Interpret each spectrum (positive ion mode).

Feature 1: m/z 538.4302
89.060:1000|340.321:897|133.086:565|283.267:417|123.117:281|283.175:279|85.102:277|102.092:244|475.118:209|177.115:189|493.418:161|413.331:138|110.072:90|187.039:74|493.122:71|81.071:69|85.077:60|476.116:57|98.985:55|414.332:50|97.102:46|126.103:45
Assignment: Tentative composition C28H60NO8+. This scan alone may not settle the call. Estimated probability 0.70. Retention time: 6.0 min.
Fragment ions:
  81.071: C6H9+
  85.102: C6H13+
  97.102: C7H13+
  123.117: C9H15+

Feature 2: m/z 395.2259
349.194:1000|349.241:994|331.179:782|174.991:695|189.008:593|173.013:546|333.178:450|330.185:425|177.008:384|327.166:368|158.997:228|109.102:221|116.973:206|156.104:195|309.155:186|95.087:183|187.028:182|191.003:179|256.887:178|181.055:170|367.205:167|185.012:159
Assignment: Likely calcium adduct ion: CaC16H39N2O4S+. Estimated probability 0.64. Retention time: 6.0 min.

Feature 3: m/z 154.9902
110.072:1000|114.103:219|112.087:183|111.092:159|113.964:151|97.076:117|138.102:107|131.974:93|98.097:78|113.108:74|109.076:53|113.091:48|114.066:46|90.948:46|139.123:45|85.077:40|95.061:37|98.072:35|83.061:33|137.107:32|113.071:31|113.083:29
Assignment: No formula scored well. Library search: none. Retention time: 6.0 min.

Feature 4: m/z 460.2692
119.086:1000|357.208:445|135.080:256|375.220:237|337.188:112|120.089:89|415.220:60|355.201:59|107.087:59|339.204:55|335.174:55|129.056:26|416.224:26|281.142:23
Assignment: Tentative composition C26H38NO6+. This scan alone may not settle the call. Estimated probability 0.84. Retention time: 6.0 min.
Fragment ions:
  119.086: C9H11+
  135.080: C9H11O+
  337.188: C18H27NO5+•
  375.220: C25H29NO2+•

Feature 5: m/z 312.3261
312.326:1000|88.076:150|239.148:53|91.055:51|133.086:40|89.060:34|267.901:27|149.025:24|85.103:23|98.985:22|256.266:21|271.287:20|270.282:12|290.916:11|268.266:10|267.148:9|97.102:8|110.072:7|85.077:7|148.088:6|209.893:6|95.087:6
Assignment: Ion C20H42NO+, likely [M+H]+ of C20H41NO; structure open. Retention time: 6.0 min.

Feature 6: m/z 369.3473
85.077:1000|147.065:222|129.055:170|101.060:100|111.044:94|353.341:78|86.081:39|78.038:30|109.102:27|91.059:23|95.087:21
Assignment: Tentative composition C22H45N2O2+. Estimated probability 0.62. Retention time: 6.0 min.
Possible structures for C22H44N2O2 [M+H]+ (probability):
  CCCCCCCCCCCCCCCCCC(=O)NCCCC(N)=O (in silico) 0.17
  other 0.83
Fragment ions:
  85.077: C4H9N2+
  101.060: C5H9O2+
  111.044: C6H7O2+

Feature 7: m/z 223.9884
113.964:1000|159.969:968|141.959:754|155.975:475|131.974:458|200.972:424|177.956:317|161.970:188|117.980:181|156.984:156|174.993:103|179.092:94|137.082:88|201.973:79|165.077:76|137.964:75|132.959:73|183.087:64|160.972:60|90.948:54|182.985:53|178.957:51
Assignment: Likely inorganic or metal-containing ion. Estimated probability 0.80. Retention time: 6.0 min.

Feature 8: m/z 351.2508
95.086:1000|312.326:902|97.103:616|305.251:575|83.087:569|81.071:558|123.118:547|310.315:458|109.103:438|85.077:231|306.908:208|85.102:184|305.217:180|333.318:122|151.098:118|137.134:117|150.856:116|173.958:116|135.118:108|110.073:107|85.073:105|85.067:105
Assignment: Small ions: 151.098 C7H11N4+, 95.086 C7H11+. No formula scored well. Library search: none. Retention time: 6.1 min.

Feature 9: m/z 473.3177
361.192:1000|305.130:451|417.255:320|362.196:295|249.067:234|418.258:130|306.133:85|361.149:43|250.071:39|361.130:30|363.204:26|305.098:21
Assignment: Ion C29H46O3P+, likely [M+H]+ of C29H45O3P; structure open. Retention time: 6.1 min.

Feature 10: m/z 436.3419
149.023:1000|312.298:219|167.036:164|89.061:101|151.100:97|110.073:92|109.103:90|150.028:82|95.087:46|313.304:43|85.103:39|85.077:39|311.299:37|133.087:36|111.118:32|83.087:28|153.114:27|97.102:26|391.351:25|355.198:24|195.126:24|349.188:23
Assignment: Tentative composition C26H46NO4+. Another ion of the same compound would help confirm this. Estimated probability 0.78. Retention time: 6.1 min.
Fragment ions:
  149.023: C8H5O3+

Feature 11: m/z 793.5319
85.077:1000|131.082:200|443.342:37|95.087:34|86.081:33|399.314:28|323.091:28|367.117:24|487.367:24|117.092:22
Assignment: Tentative composition C41H77O14+. Another ion of the same compound would help confirm this. Some main peaks are unassigned, so the spectrum may be mixed. Retention time: 6.1 min.

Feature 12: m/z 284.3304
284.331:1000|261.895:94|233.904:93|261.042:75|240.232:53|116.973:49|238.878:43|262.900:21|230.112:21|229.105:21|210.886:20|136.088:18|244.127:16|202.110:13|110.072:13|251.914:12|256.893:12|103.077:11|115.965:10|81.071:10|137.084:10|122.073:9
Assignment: Tentative composition C19H42N+. This scan alone may not settle the call. Retention time: 6.1 min.

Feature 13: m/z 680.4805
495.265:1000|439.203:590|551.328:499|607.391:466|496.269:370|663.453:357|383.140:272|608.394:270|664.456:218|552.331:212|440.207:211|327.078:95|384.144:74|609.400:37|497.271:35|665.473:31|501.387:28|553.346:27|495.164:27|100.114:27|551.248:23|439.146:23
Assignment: Composition C42H67NO4P+; not identified further. Retention time: 6.1 min.

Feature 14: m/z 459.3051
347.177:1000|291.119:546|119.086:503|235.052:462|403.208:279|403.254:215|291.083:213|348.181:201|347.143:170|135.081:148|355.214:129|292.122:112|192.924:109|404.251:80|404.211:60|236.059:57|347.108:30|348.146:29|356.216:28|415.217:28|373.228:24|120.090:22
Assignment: Small ions: 135.081 C9H11O+, 119.086 C9H11+. No formula scored well. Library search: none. Retention time: 6.1 min.

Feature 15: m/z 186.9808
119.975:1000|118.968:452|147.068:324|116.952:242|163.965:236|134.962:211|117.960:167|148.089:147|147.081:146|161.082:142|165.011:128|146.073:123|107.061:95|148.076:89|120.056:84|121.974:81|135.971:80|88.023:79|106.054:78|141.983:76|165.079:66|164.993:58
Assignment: Likely inorganic or metal-containing ion. This scan alone may not settle the call. Estimated probability 0.78. Retention time: 6.1 min.

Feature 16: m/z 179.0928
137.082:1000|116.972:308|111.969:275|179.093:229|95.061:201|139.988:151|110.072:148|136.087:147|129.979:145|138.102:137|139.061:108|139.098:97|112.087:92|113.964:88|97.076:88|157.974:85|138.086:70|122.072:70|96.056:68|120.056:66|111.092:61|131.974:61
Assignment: Ion C8H11N4O+, likely [M+H]+ of C8H10N4O; structure open. Estimated probability 0.82. Retention time: 6.1 min.
Fragment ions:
  95.061: C5H7N2+
  96.056: C4H6N3+
  97.076: C5H9N2+
  110.072: C5H8N3+
  111.092: C6H11N2+
  112.087: C5H10N3+
  120.056: C6H6N3+
  122.072: C6H8N3+
  136.087: C7H10N3+
  137.082: C6H9N4+
  139.061: C5H7N4O+
  179.093: precursor

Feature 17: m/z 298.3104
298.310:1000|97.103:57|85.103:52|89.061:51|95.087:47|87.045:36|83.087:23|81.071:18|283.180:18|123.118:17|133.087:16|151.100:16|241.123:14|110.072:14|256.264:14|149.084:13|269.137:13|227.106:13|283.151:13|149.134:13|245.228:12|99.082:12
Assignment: Tentative composition C19H40NO+. Retention time: 6.1 min.

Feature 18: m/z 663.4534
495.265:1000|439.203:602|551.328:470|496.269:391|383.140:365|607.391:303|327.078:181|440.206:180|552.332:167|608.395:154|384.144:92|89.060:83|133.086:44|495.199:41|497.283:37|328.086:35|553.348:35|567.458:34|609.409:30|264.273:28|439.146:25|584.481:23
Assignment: Composition C42H64O4P+; not identified further. Retention time: 6.1 min.

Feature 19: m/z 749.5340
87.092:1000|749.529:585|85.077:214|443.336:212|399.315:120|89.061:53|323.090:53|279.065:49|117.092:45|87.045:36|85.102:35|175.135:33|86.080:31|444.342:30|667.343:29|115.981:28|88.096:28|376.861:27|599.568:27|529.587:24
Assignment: Small ions: 87.092 C4H11N2+, 85.077 C4H9N2+. No formula scored well. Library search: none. Retention time: 6.1 min.

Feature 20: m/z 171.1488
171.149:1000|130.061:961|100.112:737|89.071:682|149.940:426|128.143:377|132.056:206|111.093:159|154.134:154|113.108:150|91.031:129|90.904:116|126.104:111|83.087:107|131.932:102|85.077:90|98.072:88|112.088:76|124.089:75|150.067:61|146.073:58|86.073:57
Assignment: Tentative composition C9H19N2O+. Retention time: 6.2 min.

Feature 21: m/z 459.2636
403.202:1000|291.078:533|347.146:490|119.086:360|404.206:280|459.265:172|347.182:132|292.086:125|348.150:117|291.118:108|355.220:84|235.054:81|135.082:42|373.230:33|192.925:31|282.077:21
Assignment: Losses from the precursor: C4H8 to 403.202. Small ions: 119.086 C9H11+. No formula scored well. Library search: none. Retention time: 6.2 min.

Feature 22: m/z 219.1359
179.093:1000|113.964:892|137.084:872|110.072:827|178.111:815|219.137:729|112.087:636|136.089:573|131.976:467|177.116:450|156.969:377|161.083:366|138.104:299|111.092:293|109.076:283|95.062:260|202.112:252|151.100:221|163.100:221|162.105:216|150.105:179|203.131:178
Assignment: Tentative composition C10H15N6+. Another ion of the same compound would help confirm this. Some main peaks are unassigned, so the spectrum may be mixed. Retention time: 6.2 min.

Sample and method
Listed for the study as a whole: Homo sapiens, environmental samples
Instrument: Orbitrap (Q-Exactive)
Study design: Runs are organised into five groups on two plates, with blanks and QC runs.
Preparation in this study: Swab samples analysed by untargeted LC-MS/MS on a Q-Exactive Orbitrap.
Sample: material: swab
